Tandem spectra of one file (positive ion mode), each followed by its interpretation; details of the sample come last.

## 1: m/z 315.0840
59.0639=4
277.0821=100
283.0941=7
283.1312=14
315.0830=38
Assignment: No confident match or formula. tR 0.5 min.

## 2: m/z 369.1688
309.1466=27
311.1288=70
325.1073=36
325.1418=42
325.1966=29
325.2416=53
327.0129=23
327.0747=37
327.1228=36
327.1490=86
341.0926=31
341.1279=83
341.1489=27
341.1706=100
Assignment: Losses from the precursor: C3H6 to 327.1228, C2H4O2 to 309.1466. tR 0.5 min.

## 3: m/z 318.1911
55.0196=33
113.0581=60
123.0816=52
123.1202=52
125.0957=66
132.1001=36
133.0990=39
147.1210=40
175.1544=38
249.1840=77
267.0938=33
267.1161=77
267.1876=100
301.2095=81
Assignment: Tentative composition C15H28NO6+. The call may need more than this one scan. tR 0.6 min.

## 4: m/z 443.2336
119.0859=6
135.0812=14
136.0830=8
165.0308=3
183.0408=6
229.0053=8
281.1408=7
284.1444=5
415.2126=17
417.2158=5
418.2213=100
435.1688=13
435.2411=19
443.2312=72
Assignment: Low-mass fragments fit 135.0812 C9H11O+, 119.0859 C9H11+. tR 0.6 min.

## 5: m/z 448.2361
133.0649=100 (C9H9O+)
135.0786=4
151.0750=4
229.0052=3
279.1237=15 (C15H19O5+ loss of C9H15NO2)
297.1341=73 (C15H21O6+ loss of C9H13NO)
399.1695=7
415.2100=17
418.2170=67
431.2040=28 (C24H31O7+ loss of NH3)
435.1692=9
435.2470=10
443.2331=74
448.2368=6 (C24H34NO7+ precursor)
Assignment: C24H34NO7+; most likely C24H30O7 as [M+NH4]+. No structure assigned. A better scan would help confirm this. Estimated probability 0.83. tR 0.6 min.

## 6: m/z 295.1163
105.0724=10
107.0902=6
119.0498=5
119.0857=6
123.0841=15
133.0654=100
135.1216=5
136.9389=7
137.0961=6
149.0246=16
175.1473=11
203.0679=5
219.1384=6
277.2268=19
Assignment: Low-mass fragments fit 119.0857 C9H11+. Ranked ion formulas (unconfirmed): C15H19O6+ (score 0.20, explains 52%). tR 0.6 min.

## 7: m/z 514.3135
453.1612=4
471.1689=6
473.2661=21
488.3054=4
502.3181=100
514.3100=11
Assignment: Ranked ion formulas (unconfirmed): C23H49NO9P+ (score 0.10, explains 47%). tR 0.6 min.

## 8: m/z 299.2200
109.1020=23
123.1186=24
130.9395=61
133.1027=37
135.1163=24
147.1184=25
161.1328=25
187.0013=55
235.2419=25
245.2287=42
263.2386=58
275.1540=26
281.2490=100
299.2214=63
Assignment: Unassigned. tR 0.9 min.

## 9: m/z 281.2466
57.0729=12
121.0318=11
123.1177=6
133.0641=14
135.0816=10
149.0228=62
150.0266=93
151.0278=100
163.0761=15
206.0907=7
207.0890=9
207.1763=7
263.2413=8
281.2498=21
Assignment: Low-mass fragments fit 123.1177 C9H15+. tR 1.0 min.

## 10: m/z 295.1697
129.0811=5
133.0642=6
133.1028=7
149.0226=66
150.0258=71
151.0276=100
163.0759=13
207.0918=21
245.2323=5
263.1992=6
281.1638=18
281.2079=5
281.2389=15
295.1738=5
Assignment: Ranked ion formulas (unconfirmed): C12H27N2O4S+ (score 0.21, explains 57%). tR 1.0 min.

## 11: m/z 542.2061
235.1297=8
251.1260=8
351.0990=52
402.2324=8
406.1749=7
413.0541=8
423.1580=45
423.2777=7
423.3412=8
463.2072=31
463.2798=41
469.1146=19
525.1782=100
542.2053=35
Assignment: Losses from the precursor: NH3 to 525.1782. Ranked ion formulas (unconfirmed): C28H33ClN3O6+ (score 0.13, explains 78%). tR 1.1 min.

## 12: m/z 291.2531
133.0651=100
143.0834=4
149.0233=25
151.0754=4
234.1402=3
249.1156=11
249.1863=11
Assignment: Ranked ion formulas (unconfirmed): C16H35O4+ (score 0.37, explains 40%). tR 1.3 min.

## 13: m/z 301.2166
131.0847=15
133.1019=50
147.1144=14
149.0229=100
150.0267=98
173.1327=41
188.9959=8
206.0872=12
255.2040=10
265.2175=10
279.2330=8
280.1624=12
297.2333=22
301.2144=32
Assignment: Tentative composition C20H29O2+. tR 1.4 min.

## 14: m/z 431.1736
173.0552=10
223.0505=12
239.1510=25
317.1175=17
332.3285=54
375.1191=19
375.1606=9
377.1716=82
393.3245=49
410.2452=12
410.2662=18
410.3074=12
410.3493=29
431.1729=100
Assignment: Low-mass fragments fit 173.0552 C6H9N2O4+. tR 1.5 min.

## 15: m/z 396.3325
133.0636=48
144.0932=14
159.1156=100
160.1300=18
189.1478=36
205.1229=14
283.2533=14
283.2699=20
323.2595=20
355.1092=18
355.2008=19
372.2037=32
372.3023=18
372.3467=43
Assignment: No confident match or formula. tR 1.7 min.

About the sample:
Source: Mus musculus
Sample: genotype: wild type; material: retinal tissue; time: 1 year old
Study: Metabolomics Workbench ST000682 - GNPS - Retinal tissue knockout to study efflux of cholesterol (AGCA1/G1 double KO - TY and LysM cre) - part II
